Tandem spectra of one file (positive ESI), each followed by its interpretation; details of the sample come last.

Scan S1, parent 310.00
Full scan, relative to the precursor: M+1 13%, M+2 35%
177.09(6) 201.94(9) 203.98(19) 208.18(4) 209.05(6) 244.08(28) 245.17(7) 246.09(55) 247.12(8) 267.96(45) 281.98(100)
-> Likely inorganic or metal-containing ion. A better scan would help confirm this. Eluted at 0.7 min. Collision energy 35.

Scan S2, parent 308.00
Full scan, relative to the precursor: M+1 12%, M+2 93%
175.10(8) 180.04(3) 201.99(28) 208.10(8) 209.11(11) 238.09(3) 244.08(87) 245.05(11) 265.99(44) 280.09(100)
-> Likely inorganic or metal-containing ion. A better scan would help confirm this. Eluted at 1.5 min. Collision energy 35.

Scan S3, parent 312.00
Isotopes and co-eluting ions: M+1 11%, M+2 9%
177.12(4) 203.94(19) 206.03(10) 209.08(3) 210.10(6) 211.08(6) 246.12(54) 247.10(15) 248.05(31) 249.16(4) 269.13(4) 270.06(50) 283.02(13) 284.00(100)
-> Likely inorganic or metal-containing ion. A better scan would help confirm this. Eluted at 1.5 min. Collision energy 35.

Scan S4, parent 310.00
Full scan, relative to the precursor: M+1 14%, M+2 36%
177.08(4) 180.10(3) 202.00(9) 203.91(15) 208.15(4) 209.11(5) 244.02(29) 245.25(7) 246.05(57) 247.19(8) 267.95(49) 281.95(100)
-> Likely inorganic or metal-containing ion. A better scan would help confirm this. Eluted at 1.5 min. Collision energy 35.

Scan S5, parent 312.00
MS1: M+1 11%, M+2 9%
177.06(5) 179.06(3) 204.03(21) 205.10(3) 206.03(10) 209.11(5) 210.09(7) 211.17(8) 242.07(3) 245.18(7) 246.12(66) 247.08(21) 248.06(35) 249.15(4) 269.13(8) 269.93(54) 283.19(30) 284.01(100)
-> Likely inorganic or metal-containing ion. A better scan would help confirm this. Eluted at 1.9 min. Collision energy 35.

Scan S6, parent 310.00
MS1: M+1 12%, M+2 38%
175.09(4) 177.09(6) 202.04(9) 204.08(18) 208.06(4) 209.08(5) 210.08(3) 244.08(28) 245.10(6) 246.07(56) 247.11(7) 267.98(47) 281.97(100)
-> Likely inorganic or metal-containing ion. A better scan would help confirm this. Eluted at 2.4 min. Collision energy 35.

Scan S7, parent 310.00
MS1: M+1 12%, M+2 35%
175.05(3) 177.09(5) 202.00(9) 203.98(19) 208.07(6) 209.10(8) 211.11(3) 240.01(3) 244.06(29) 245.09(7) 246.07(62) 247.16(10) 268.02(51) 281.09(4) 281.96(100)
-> Likely inorganic or metal-containing ion. A better scan would help confirm this. Eluted at 2.9 min. Collision energy 35.

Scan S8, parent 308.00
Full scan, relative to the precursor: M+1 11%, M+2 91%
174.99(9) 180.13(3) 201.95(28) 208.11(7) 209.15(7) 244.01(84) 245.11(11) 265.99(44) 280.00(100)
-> Likely inorganic or metal-containing ion. A better scan would help confirm this. Eluted at 3.4 min. Collision energy 35.

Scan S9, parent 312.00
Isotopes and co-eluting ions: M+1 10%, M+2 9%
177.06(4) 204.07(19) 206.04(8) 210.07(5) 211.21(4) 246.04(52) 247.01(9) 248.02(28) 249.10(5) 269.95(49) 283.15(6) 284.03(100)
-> Likely inorganic or metal-containing ion. A better scan would help confirm this. Eluted at 3.7 min. Collision energy 35.

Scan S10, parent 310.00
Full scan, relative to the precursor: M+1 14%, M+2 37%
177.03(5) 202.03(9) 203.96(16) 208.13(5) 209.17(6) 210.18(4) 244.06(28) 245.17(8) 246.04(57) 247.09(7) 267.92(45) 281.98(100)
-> Likely inorganic or metal-containing ion. Eluted at 4.0 min. Collision energy 35.

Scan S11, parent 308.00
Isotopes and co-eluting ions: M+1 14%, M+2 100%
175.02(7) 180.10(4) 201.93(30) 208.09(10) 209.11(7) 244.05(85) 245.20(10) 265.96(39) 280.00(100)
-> Likely inorganic or metal-containing ion. A better scan would help confirm this. Eluted at 4.2 min. Collision energy 35.

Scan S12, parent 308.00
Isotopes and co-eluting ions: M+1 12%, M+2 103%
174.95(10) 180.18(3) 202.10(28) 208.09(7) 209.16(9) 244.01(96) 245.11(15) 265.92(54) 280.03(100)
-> Likely inorganic or metal-containing ion. A better scan would help confirm this. Eluted at 4.8 min. Collision energy 35.

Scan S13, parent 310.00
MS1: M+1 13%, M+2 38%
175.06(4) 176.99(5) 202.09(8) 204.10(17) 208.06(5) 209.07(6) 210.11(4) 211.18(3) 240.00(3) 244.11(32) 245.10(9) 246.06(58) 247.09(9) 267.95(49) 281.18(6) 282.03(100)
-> Likely inorganic or metal-containing ion. A better scan would help confirm this. Eluted at 5.9 min. Collision energy 35.

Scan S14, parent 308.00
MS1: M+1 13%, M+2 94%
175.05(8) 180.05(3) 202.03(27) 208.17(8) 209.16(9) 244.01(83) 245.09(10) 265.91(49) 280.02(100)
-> Likely inorganic or metal-containing ion. A better scan would help confirm this. Eluted at 6.1 min. Collision energy 35.

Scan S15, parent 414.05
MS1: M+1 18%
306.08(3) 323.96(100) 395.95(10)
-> Likely inorganic or metal-containing ion. Eluted at 6.3 min. Collision energy 35.

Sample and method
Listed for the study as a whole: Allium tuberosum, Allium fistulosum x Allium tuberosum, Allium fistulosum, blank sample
Acquired on: LTQ-FT (Thermo Fisher Scientific)
Sample metadata: organism: Allium fistulosum; tissue: leaf; cultivar: Nissatonegi
Data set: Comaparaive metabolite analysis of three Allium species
